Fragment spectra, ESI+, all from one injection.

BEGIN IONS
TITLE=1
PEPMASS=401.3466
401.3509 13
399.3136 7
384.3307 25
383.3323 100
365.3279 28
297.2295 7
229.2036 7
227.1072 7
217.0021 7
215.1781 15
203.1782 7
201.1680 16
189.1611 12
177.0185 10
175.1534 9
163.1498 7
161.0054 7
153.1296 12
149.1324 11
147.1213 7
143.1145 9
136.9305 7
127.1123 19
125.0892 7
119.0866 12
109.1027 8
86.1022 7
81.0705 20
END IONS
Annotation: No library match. Ranked ion formulas (unconfirmed): C24H49O2S+ 0.11. Small ions: 149.1324 C11H17+, 119.0866 C9H11+, 81.0705 C6H9+. Eluted at 317 s.

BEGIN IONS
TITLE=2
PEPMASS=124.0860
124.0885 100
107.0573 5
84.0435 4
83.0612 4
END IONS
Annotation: Ion formula probably C6H10N3+. This scan alone may not settle the call. Eluted at 320 s.

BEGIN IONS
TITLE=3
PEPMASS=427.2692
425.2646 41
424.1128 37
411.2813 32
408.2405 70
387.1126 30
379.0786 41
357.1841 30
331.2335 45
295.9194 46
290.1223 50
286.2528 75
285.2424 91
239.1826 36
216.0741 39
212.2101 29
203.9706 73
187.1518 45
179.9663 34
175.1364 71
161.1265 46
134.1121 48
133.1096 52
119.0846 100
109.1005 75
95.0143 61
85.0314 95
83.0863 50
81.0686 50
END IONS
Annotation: Ion formula probably C23H39O7+. Eluted at 321 s.

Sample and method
Organism or sample type: Homo sapiens
Acquired on: impact
Preparation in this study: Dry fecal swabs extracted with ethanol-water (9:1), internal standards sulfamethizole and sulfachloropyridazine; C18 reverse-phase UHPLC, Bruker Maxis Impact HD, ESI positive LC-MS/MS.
Sample metadata: clinical group: healthy; time: day 0; method: C18 reverse phase, ESI positive, Maxis Impact HD; material: feces; extract: ethanol-water (9:1)
Project: Malawi Legume Study
Tags: Stool, metabolomics
Accession: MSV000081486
